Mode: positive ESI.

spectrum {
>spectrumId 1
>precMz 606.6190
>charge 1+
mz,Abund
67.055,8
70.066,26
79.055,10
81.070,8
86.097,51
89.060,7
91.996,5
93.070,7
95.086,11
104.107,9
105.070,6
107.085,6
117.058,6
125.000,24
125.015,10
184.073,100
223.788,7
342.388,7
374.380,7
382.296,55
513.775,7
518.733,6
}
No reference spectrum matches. Formula: undetermined. By mass alone: 105.070 C8H9+, 104.107 C5H14NO+, 95.086 C7H11+, 93.070 C7H9+, 89.060 C4H9O2+, 86.097 C5H12N+, 81.070 C6H9+, 79.055 C6H7+, 70.066 C4H8N+, 67.055 C5H7+. Commonly read as 70.066 (proline immonium), though other structures fit. Retention time: 390 s.

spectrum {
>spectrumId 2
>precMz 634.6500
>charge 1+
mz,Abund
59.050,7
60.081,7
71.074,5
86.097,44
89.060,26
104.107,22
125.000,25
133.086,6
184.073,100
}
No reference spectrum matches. Formula: undetermined. By mass alone: 104.107 C5H14NO+, 89.060 C4H9O2+, 86.097 C5H12N+, 60.081 C3H10N+, 59.050 C3H7O+. Commonly read as 104.107 (choline), 89.060 (polyethylene glycol unit), though other structures fit. Retention time: 390 s.

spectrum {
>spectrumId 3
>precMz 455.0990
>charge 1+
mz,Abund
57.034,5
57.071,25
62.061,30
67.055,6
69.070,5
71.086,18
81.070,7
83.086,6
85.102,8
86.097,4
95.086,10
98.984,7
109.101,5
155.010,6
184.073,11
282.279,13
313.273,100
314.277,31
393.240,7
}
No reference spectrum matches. Formula: undetermined. By mass alone: 95.086 C7H11+, 85.102 C6H13+, 83.086 C6H11+, 81.070 C6H9+, 71.086 C5H11+, 67.055 C5H7+, 62.061 C2H8NO+, 57.071 C4H9+. Retention time: 390 s.

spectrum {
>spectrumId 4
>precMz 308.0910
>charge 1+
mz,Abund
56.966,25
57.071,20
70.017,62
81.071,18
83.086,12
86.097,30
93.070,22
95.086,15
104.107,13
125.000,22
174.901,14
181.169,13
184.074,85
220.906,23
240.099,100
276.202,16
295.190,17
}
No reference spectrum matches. Formula candidates: C10H18N3O6S+ 0.14. By mass alone: 104.107 C5H14NO+, 95.086 C7H11+, 93.070 C7H9+, 86.097 C5H12N+, 83.086 C6H11+, 81.071 C6H9+, 57.071 C4H9+. Retention time: 391 s.

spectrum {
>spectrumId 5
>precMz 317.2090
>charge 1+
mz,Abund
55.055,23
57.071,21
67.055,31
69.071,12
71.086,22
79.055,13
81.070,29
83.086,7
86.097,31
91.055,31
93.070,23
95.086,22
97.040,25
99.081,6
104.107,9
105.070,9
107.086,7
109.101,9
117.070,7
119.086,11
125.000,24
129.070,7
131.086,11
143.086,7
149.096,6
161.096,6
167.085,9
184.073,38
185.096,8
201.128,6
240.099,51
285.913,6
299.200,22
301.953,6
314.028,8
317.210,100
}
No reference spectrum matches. Formula: undetermined. Neutral losses: H2O to 299.200. By mass alone: 143.086 C11H11+, 131.086 C10H11+, 119.086 C9H11+, 117.070 C9H9+, 109.101 C8H13+, 107.086 C8H11+, 105.070 C8H9+, 104.107 C5H14NO+, 97.040 C4H5N2O+, 95.086 C7H11+, 93.070 C7H9+, 91.055 C7H7+, 86.097 C5H12N+, 83.086 C6H11+, 81.070 C6H9+, 79.055 C6H7+, 71.086 C5H11+, 69.071 C5H9+, 67.055 C5H7+, 57.071 C4H9+, 55.055 C4H7+. Commonly read as 104.107 (choline), 91.055 (benzyl or tropylium), though other structures fit. Retention time: 391 s.

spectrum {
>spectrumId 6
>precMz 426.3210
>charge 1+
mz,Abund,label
55.055,13,C4H7+
57.071,28,C4H9+
59.050,100,C3H7O+
69.070,5,C5H9+
73.029,5,C3H5O2+
83.086,6,C6H11+
86.097,13,C5H12N+
87.044,7,C4H7O2+
89.060,64,
101.060,6,C5H9O2+
101.096,9,C6H13O+
103.076,15,C5H11O2+
125.000,5,
131.107,5,C7H15O2+
133.086,20,
145.122,10,C8H17O2+
147.102,9,C7H15O3+
159.138,11,C9H19O2+
177.112,6,
184.073,22,
191.127,6,C9H19O4+
}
Ion formula probably C24H44NO5+. This scan alone may not settle the call. Estimated probability 0.76. Retention time: 391 s.

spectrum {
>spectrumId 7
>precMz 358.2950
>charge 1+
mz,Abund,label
55.055,17,C4H7+
67.055,45,C5H7+
69.070,21,C5H9+
79.055,43,C6H7+
81.070,66,C6H9+
83.086,13,C6H11+
91.055,23,C7H7+
93.070,64,C7H9+
95.086,48,C7H11+
105.070,28,C8H9+
107.086,40,C8H11+
109.101,17,C8H13+
117.070,12,C9H9+
119.086,22,C9H11+
121.101,50,C9H13+
131.086,25,C10H11+
133.101,29,C10H13+
135.117,35,C10H15+
145.101,23,C11H13+
147.117,18,C11H15+
149.096,12,C10H13O+
159.117,11,C12H15+ (C8H25NO4 lost)
161.096,13,C11H13O+ (C9H27NO3 lost)
163.112,13,C11H15O+ (C9H25NO3 lost)
171.117,15,C13H15+ (C7H25NO4 lost)
175.112,17,C12H15O+ (C8H25NO3 lost)
193.122,12,C12H17O2+ (C8H23NO2 lost)
255.174,33,
263.201,16,C17H27O2+ (C3H13NO2 lost)
273.185,80,
277.216,18,C18H29O2+ (C2H11NO2 lost)
287.200,36,
291.195,60,
305.211,75,
309.205,16,
323.221,100,
}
Ion formula probably C20H40NO4+. This scan alone may not settle the call. Estimated probability 0.83. Retention time: 391 s.

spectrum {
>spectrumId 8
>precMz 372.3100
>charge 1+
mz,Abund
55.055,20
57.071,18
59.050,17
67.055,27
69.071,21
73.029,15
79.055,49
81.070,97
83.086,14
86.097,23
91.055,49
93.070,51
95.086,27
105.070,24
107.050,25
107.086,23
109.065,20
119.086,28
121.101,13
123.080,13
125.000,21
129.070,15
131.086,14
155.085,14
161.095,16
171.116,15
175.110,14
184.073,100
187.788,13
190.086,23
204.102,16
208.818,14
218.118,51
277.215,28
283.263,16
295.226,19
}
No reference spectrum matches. Formula: undetermined. By mass alone: 131.086 C10H11+, 121.101 C9H13+, 107.086 C8H11+, 105.070 C8H9+, 95.086 C7H11+, 93.070 C7H9+, 91.055 C7H7+, 86.097 C5H12N+, 83.086 C6H11+, 81.070 C6H9+, 79.055 C6H7+, 73.029 C3H5O2+, 69.071 C5H9+, 67.055 C5H7+, 59.050 C3H7O+, 57.071 C4H9+, 55.055 C4H7+. Commonly read as 91.055 (benzyl or tropylium), though other structures fit. Retention time: 391 s.

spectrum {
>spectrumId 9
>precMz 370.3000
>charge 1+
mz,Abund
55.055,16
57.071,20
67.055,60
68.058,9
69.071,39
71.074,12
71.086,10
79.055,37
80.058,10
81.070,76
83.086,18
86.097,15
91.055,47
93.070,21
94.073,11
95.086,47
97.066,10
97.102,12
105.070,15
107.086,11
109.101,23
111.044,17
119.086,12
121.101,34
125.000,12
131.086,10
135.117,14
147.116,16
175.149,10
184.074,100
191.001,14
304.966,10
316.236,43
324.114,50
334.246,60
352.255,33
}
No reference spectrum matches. Formula: undetermined. By mass alone: 135.117 C10H15+, 131.086 C10H11+, 121.101 C9H13+, 119.086 C9H11+, 109.101 C8H13+, 107.086 C8H11+, 105.070 C8H9+, 97.102 C7H13+, 95.086 C7H11+, 93.070 C7H9+, 91.055 C7H7+, 86.097 C5H12N+, 83.086 C6H11+, 81.070 C6H9+, 79.055 C6H7+, 71.086 C5H11+, 69.071 C5H9+, 67.055 C5H7+, 57.071 C4H9+, 55.055 C4H7+. Commonly read as 91.055 (benzyl or tropylium), though other structures fit. Retention time: 391 s.

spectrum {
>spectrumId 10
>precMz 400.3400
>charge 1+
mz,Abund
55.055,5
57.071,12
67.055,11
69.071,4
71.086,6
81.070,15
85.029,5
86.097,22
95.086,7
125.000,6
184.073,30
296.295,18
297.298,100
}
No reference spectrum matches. Formula: undetermined. By mass alone: 95.086 C7H11+, 86.097 C5H12N+, 81.070 C6H9+, 71.086 C5H11+, 67.055 C5H7+, 57.071 C4H9+, 55.055 C4H7+. Retention time: 391 s.

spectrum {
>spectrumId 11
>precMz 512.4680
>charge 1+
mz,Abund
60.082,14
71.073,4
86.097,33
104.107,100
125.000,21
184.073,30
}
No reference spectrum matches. Formula: undetermined. By mass alone: 104.107 C5H14NO+, 86.097 C5H12N+, 60.082 C3H10N+. Commonly read as 104.107 (choline), though other structures fit. Retention time: 392 s.

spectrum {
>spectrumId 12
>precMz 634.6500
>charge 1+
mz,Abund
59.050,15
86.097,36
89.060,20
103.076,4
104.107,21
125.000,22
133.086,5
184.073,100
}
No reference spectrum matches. Formula: undetermined. By mass alone: 104.107 C5H14NO+, 89.060 C4H9O2+, 86.097 C5H12N+, 59.050 C3H7O+. Commonly read as 104.107 (choline), 89.060 (polyethylene glycol unit), though other structures fit. Retention time: 392 s.

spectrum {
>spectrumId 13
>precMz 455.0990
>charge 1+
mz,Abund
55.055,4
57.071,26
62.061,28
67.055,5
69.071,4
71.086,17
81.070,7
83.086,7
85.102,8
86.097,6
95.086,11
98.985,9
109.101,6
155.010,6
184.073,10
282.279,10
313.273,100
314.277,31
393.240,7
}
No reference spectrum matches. Formula: undetermined. By mass alone: 109.101 C8H13+, 95.086 C7H11+, 86.097 C5H12N+, 85.102 C6H13+, 83.086 C6H11+, 81.070 C6H9+, 71.086 C5H11+, 67.055 C5H7+, 62.061 C2H8NO+, 57.071 C4H9+. Retention time: 392 s.

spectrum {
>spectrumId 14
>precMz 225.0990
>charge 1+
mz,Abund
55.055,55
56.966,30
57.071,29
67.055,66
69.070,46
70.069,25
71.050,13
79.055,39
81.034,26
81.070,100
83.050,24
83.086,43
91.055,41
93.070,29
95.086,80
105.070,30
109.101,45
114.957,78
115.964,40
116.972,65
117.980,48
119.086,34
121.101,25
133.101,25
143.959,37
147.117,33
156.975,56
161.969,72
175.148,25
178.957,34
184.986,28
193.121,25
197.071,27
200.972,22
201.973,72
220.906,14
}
Reads as inorganic or metal-containing ion. This scan alone may not settle the call. Estimated probability 0.78. Retention time: 392 s.

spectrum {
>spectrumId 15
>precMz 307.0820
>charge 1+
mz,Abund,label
55.055,39,C4H7+
57.071,23,C4H9+
57.935,46,
67.055,51,C5H7+
69.071,32,C5H9+
70.061,21,
71.086,23,
79.055,49,C6H7+
81.071,82,C6H9+
91.055,79,C7H7+
93.070,69,C7H9+
95.050,38,C6H7O+
95.086,53,C7H11+
105.070,69,C8H9+
107.086,36,C8H11+ (C7H4O7 lost)
117.070,48,C9H9+ (C6H6O7 lost)
119.085,53,C9H11+ (C6H4O7 lost)
129.070,23,C10H9+ (C5H6O7 lost)
131.085,54,C10H11+ (C5H4O7 lost)
133.101,43,
145.101,38,C11H13+ (C4H2O7 lost)
147.080,24,C10H11O+ (C5H4O6 lost)
151.112,37,
169.102,21,
173.097,21,C12H13O+ (C3H2O6 lost)
197.133,24,
211.148,49,
215.143,40,
221.132,25,
239.142,49,
247.168,29,
255.881,33,
257.154,100,
275.164,36,
275.199,46,
289.215,24,
}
Ion formula probably C15H15O7+. The call may need more than this one scan. Estimated probability 0.60. Retention time: 392 s.

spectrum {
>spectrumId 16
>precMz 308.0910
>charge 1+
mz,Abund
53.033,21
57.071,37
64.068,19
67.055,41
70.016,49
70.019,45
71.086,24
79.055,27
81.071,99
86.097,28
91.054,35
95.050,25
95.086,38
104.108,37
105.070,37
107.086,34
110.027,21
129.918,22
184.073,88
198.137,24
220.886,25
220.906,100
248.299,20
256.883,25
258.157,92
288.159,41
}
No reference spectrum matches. Formula: undetermined. By mass alone: 107.086 C8H11+, 105.070 C8H9+, 104.108 C5H14NO+, 95.086 C7H11+, 95.050 C6H7O+, 91.054 C7H7+, 86.097 C5H12N+, 81.071 C6H9+, 79.055 C6H7+, 71.086 C5H11+, 67.055 C5H7+, 57.071 C4H9+. Commonly read as 104.108 (choline), 91.054 (benzyl or tropylium), though other structures fit. Retention time: 392 s.

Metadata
Organism: Papio
Mass spectrometer: Q Exactive
Preparation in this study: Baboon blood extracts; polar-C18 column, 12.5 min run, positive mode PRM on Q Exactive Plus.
Run details: material: blood; method: polar-C18, positive PRM, Q Exactive Plus
Title: Massive UTEP BB Pos PRM 04192019
Accession: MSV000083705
